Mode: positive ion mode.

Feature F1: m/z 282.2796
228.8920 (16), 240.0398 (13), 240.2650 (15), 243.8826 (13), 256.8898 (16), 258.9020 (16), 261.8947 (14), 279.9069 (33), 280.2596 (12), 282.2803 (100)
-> Ion formula probably C18H36NO+. Possibly formed in the source. Much of the strong signal is not assigned to this ion. RT = 785 s

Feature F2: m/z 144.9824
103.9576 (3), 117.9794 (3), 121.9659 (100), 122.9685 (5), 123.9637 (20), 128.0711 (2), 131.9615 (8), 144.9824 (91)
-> Likely inorganic or metal-containing ion. Estimated probability 0.80. RT = 785 s

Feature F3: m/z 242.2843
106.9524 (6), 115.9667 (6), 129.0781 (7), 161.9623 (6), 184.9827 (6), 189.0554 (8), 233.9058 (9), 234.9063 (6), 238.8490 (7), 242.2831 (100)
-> Ion formula probably C16H36N+. RT = 786 s

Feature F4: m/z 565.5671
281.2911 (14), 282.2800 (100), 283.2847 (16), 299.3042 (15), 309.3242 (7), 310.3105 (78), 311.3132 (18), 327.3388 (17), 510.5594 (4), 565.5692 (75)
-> Likely N-[2-(hexadecanoylamino)ethyl]octadecanamide, CCCCCCCCCCCCCCCCCC(=O)NCCNC(=O)CCCCCCCCCCCCCCC or a close isomer (C36H72N2O2, [M+H]+). Estimated probability 0.72. RT = 786 s.
Assigned peaks: 282.2800 C18H36NO+ | 299.3042 C18H39N2O+ | 309.3242 C20H41N2+ | 310.3105 C20H40NO+ | 327.3388 C20H43N2O+ | 510.5594 C34H72NO+ loss of C2HNO | 565.5692 precursor
Candidates for C36H72N2O2 [M+H]+, with the chance of each: N-[2-(hexadecanoylamino)ethyl]octadecanamide, CCCCCCCCCCCCCCCCCC(=O)NCCNC(=O)CCCCCCCCCCCCCCC: 72% | other: 28%

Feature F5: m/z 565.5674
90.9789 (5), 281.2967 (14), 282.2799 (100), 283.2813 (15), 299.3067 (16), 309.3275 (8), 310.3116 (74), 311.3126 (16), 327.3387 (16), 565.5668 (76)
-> Likely N-[2-(hexadecanoylamino)ethyl]octadecanamide, CCCCCCCCCCCCCCCCCC(=O)NCCNC(=O)CCCCCCCCCCCCCCC or a close isomer (C36H72N2O2, [M+H]+). Estimated probability 0.72. RT = 787 s.
Assigned peaks: 281.2967 C18H37N2+ | 282.2799 C18H36NO+ | 299.3067 C18H39N2O+ | 309.3275 C20H41N2+ | 310.3116 C20H40NO+ | 327.3387 C20H43N2O+ | 565.5668 precursor
Candidates for C36H72N2O2 [M+H]+, with the chance of each: N-[2-(hexadecanoylamino)ethyl]octadecanamide, CCCCCCCCCCCCCCCCCC(=O)NCCNC(=O)CCCCCCCCCCCCCCC: 72% | other: 28%

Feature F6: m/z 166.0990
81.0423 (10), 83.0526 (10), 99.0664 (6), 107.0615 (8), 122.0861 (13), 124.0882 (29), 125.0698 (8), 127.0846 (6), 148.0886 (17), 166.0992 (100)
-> Precursor loses H2O to 148.0886, C2H2O to 124.0882. No confident formula. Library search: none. RT = 788 s

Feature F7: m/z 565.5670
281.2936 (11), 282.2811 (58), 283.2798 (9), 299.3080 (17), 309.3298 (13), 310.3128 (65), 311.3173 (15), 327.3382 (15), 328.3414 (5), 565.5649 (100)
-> Likely N-[2-(hexadecanoylamino)ethyl]octadecanamide, CCCCCCCCCCCCCCCCCC(=O)NCCNC(=O)CCCCCCCCCCCCCCC or a close isomer (C36H72N2O2, [M+H]+). Estimated probability 0.72. RT = 789 s.
Assigned peaks: 281.2936 C18H37N2+ | 282.2811 C18H36NO+ | 299.3080 C18H39N2O+ | 310.3128 C20H40NO+ | 327.3382 C20H43N2O+ | 565.5649 precursor
Candidates for C36H72N2O2 [M+H]+, with the chance of each: N-[2-(hexadecanoylamino)ethyl]octadecanamide, CCCCCCCCCCCCCCCCCC(=O)NCCNC(=O)CCCCCCCCCCCCCCC: 72% | other: 28%

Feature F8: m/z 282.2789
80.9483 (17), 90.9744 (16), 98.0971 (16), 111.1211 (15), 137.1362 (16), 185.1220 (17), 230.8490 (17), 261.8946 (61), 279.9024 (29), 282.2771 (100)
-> Ion formula probably C18H36NO+. Possibly formed in the source. Much of the strong signal is not assigned to this ion. RT = 789 s

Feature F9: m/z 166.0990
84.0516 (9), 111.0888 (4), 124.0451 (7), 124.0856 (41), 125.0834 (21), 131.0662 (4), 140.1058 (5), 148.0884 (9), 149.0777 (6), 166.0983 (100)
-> Ion formula probably C8H12N3O+. This scan alone may not settle the call. Estimated probability 0.79. RT = 790 s.
Assigned peaks: 124.0856 C6H10N3+ loss of C2H2O | 166.0983 precursor
Candidates for C8H11N3O [M+H]+, with the chance of each: N-(2,5-dimethylpyrimidin-4-yl)acetamide, CC(=O)Nc1nc(C)ncc1C (in silico): 6% | CC(=O)Nc1cnc(C)nc1C (in silico): 3% | CC(=O)Nc1nc(C)cnc1C (in silico): 3% | other: 88%

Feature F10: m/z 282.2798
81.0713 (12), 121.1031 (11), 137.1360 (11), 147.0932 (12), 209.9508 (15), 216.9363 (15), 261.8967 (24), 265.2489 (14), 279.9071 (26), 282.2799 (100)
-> Ion formula probably C18H36NO+. This scan alone may not settle the call. Much of the strong signal is not assigned to this ion. RT = 790 s

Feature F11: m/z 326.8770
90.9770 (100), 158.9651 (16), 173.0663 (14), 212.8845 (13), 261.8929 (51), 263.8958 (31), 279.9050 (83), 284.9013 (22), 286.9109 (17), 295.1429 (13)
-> No confident formula. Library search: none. RT = 790 s

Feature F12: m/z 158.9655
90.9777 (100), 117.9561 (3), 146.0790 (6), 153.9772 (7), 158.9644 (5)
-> Likely salt cluster ion: C2H2O4Na3+. This scan alone may not settle the call. Estimated probability 0.93. RT = 792 s

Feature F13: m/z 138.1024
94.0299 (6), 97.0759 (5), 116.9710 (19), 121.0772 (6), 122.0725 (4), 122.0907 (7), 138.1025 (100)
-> Likely formula C7H11N3 ([M+H]+, ion C7H12N3+). RT = 795 s

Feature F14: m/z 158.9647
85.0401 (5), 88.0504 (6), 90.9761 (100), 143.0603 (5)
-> Likely salt cluster ion: C2H2O4Na3+. This scan alone may not settle the call. Estimated probability 0.95. RT = 796 s

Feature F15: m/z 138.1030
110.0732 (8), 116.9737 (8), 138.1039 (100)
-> Ion formula C7H12N3+; adduct and structure open. This scan alone may not settle the call. RT = 797 s

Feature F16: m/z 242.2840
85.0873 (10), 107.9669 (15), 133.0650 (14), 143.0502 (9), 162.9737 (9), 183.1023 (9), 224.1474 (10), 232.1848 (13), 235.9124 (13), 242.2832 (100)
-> Ion formula probably C16H36N+. RT = 798 s

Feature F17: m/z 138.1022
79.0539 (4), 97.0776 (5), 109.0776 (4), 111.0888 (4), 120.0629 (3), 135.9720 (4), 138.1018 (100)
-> Ion formula C7H12N3+; adduct and structure open. This scan alone may not settle the call. RT = 799 s

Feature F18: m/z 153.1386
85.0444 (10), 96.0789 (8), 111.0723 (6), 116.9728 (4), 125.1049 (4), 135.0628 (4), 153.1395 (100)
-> Ion formula probably C9H17N2+. RT = 800 s

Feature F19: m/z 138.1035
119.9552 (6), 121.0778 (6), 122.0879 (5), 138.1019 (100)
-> Ion formula probably C7H12N3+. This scan alone may not settle the call. RT = 801 s

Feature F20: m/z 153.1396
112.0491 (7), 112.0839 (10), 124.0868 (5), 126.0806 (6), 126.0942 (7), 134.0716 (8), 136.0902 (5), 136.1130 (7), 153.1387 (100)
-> Ion formula probably C9H17N2+. This scan alone may not settle the call. RT = 802 s

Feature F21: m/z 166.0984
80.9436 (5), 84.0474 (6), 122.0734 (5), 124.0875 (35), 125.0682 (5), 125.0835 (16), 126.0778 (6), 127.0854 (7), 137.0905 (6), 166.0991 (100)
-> Precursor loses C2H2O to 124.0875. Candidate ion formulas, none certain: C8H12N3O+ (score 0.59, explains 58%). Top candidate: [M+H]+ of C8H11N3O. Under C8H12N3O+: assigned ions: 127.0854 C6H11N2O+, 124.0875 C6H10N3+. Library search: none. RT = 803 s

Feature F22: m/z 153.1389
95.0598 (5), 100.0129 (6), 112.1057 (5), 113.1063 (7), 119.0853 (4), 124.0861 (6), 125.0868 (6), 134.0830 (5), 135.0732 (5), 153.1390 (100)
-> Ion formula probably C9H17N2+. RT = 803 s

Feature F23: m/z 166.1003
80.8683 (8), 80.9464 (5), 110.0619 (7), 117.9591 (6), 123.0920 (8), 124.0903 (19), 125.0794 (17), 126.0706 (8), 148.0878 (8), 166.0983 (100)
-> Precursor loses C2H2O to 124.0903. No confident formula. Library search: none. RT = 805 s

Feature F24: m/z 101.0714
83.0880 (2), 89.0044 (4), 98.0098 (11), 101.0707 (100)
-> Ion formula probably C4H9N2O+. This scan alone may not settle the call. RT = 806 s

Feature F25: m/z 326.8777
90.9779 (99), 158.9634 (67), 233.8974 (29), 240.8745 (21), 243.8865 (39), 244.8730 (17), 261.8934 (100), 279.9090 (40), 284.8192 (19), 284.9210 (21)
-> Likely inorganic or metal-containing ion. This scan alone may not settle the call. Estimated probability 0.78. RT = 808 s

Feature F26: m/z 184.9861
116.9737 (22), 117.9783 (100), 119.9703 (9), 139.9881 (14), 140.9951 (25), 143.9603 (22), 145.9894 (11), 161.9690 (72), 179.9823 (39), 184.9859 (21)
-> Likely inorganic or metal-containing ion. Estimated probability 0.80. RT = 809 s

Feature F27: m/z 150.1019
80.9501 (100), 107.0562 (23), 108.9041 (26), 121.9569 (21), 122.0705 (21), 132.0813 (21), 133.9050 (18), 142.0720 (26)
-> Precursor loses C2H4 to 122.0705. No confident formula. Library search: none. RT = 809 s

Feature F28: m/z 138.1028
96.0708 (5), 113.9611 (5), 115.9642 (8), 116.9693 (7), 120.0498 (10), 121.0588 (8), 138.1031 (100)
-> Ion formula probably C7H12N3+. This scan alone may not settle the call. RT = 810 s

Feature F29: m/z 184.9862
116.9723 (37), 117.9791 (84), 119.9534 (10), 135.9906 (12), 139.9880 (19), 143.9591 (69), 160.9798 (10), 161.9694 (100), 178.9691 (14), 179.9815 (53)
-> Likely inorganic or metal-containing ion. Estimated probability 0.80. RT = 812 s

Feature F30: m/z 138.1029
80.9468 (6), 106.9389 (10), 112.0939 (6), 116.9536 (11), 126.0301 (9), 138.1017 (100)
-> Ion formula probably C7H12N3+. RT = 813 s

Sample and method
Sample origin: Citrus sinensis
MS platform: maXis 4G
Preparation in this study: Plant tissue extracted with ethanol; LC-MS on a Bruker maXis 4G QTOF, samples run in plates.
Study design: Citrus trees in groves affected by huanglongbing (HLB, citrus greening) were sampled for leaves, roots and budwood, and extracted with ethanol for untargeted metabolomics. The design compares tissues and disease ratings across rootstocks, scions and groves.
Sample: health: Survivor; material: Leaf; strain: Ruby Red; hlb disease rating: 1; genotype: rootstock: 897 (Cleo x Flying Dragon Trifoliate)
Dataset: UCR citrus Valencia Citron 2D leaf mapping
